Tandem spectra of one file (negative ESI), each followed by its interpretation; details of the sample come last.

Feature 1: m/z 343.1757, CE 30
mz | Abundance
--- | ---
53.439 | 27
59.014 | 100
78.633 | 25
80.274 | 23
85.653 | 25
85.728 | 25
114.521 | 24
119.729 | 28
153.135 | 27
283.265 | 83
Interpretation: Ion formula probably C17H27O7-. Much of the strong signal is not assigned to this ion. The spectrum may be mixed. Eluted at 6.0 min.

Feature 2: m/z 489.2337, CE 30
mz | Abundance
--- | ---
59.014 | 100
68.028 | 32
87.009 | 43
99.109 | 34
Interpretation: Ion formula probably C23H37O11-. Another ion of the same compound would help confirm this. Confidence 0.82. The spectrum may be mixed. Eluted at 6.0 min.
Fragment ions: 59.014 C2H3O2- | 87.009 C3H3O3-

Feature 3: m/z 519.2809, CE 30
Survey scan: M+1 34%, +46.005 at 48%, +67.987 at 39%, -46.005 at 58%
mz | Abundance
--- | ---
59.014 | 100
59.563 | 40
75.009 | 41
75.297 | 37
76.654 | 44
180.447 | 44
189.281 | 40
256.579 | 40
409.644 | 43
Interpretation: Ion formula probably C25H43O11-. A better scan would help confirm this. Much of the strong signal is not assigned to this ion. Eluted at 6.0 min.

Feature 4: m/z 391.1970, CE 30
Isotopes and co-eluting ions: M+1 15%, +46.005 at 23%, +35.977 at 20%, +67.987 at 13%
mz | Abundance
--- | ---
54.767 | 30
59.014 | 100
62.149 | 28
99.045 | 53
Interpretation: Ion formula C18H31O9-; adduct and structure open. Another ion of the same compound would help confirm this. Confidence 0.96. Eluted at 6.0 min.
Fragment ions: 59.014 C2H3O2- | 99.045 C5H7O2-

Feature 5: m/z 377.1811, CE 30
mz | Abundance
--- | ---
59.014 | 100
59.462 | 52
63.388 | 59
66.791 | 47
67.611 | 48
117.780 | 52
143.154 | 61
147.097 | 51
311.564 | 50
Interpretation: Ion formula probably C17H29O9-. Much of the strong signal is not assigned to this ion. The spectrum may be mixed. Eluted at 6.0 min.

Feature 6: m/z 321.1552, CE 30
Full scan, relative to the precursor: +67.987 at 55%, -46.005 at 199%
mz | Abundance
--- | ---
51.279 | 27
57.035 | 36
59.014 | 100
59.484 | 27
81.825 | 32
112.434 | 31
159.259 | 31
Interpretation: Ion formula C14H25O8-; adduct and structure open. Much of the strong signal is not assigned to this ion. Eluted at 6.0 min.

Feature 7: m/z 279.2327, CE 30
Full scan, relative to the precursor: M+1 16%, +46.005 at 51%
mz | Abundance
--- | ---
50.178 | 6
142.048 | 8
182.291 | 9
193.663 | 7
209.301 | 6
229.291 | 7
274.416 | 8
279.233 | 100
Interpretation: Ion formula probably C18H31O2-. A better scan would help confirm this. Eluted at 6.0 min.

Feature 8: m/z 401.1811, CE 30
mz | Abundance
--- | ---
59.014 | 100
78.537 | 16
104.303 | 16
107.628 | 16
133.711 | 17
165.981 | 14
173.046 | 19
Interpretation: Ion formula probably C19H29O9-. Confidence 0.58. The spectrum may be mixed. Eluted at 5.9 min.
Fragment ions: 59.014 C2H3O2- | 173.046 C7H9O5-

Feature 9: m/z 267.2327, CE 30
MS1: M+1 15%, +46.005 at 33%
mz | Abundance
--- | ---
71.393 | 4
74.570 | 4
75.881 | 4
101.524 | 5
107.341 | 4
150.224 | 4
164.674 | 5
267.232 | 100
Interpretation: Ion formula C17H31O2-; adduct and structure open. A better scan would help confirm this. Eluted at 6.0 min.

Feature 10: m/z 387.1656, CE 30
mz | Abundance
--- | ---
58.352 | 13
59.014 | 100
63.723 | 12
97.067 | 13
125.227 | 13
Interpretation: Ion formula C18H27O9-; adduct and structure open. Confidence 0.98. The spectrum may be mixed. Eluted at 6.0 min.
Fragment ions: 59.014 C2H3O2- | 97.067 C6H9O-

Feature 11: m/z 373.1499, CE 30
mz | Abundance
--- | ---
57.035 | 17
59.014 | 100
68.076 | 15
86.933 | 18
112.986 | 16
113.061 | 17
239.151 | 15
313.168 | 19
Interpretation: Ion formula probably C17H25O9-. A better scan would help confirm this. Confidence 0.83. The spectrum may be mixed. Eluted at 6.0 min.
Fragment ions: 57.035 C3H5O- | 59.014 C2H3O2- | 113.061 C6H9O2-

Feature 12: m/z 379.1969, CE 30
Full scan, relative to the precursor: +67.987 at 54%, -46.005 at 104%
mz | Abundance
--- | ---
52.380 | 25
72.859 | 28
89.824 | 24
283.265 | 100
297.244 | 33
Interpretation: Ion formula C17H31O9-; adduct and structure open. Another ion of the same compound would help confirm this. Much of the strong signal is not assigned to this ion. Eluted at 6.0 min.

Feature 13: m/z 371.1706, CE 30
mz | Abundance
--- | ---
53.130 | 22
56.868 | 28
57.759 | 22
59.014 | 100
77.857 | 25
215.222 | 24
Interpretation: Ion formula C18H27O8-; adduct and structure open. A better scan would help confirm this. The spectrum may be mixed. Eluted at 6.0 min.

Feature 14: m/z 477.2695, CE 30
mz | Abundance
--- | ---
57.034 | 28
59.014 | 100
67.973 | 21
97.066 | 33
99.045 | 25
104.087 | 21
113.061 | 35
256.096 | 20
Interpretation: Tentative formulas, best first: C23H41O10- (score 0.92, explains 80%). If C23H41O10-: assigned ions: 113.061 C6H9O2-, 99.045 C5H7O2-, 97.066 C6H9O-, 59.014 C2H3O2-, 57.034 C3H5O-. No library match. The spectrum may be mixed. Eluted at 5.9 min.

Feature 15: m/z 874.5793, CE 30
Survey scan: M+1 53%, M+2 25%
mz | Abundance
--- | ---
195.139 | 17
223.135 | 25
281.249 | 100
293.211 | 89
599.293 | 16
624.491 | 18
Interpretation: Probably PC 36:3;O2, C44H82NO10P, as [M+CH3COO]-. Confidence 0.74. Eluted at 6.0 min.
Fragment ions: 195.139 C12H19O2- | 223.135 C13H19O3- | 281.249 C18H33O2-

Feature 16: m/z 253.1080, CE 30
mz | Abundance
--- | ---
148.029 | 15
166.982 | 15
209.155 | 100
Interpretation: Ion formula probably C13H17O5-. Another ion of the same compound would help confirm this. The spectrum may be mixed. Eluted at 5.9 min.

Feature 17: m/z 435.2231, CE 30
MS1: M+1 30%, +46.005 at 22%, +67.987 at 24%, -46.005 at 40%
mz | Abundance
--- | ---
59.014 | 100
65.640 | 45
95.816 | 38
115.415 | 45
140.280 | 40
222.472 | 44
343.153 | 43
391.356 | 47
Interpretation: Ion formula probably C20H35O10-. A better scan would help confirm this. Much of the strong signal is not assigned to this ion. Eluted at 6.0 min.

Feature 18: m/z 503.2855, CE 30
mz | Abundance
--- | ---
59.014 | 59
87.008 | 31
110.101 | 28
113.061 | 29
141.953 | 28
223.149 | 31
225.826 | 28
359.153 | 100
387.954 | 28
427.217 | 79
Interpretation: Ion formula probably C25H43O10-. Another ion of the same compound would help confirm this. Much of the strong signal is not assigned to this ion. The spectrum may be mixed. Eluted at 6.0 min.

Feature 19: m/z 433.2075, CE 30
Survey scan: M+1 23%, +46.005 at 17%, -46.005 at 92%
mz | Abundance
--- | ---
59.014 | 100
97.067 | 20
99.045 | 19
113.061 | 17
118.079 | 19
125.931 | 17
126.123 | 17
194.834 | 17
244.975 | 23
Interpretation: Ion formula C20H33O10-; adduct and structure open. A better scan would help confirm this. Confidence 0.92. Eluted at 6.0 min.
Fragment ions: 59.014 C2H3O2- | 97.067 C6H9O- | 99.045 C5H7O2- | 113.061 C6H9O2- | 118.079 C9H10-•

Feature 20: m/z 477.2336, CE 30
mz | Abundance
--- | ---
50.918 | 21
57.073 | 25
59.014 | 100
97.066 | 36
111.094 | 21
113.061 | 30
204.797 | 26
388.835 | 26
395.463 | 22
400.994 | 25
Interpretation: Ion formula probably C22H37O11-. A better scan would help confirm this. Much of the strong signal is not assigned to this ion. The spectrum may be mixed. Eluted at 6.0 min.

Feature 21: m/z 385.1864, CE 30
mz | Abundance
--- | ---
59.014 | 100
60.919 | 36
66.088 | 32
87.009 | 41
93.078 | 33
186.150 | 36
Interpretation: Ion formula C19H29O8-; adduct and structure open. A better scan would help confirm this. Confidence 0.93. The spectrum may be mixed. Eluted at 6.0 min.
Fragment ions: 59.014 C2H3O2- | 87.009 C3H3O3-

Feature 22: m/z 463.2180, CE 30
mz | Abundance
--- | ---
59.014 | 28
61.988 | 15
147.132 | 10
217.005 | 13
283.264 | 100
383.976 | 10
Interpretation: Ion formula probably C21H35O11-. Another ion of the same compound would help confirm this. Confidence 0.76. The spectrum may be mixed. Eluted at 5.9 min.
Fragment ions: 59.014 C2H3O2-

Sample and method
Source: Caenorhabditis elegans
Acquired on: Thermo Orbitrap ID-X Tribrid
Study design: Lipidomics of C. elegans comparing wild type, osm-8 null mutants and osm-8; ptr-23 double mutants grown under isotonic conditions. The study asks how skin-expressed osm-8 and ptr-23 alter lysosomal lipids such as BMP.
Sample: method: negative mode lipidomics, C18; genotype: wild type; material: whole worms (day 1 adults); time: day 1 adult; medium: NGM plates with OP50, 51 mM NaCl
Study: Soma to neuron communication links stress adaptation to stress avoidance behavior
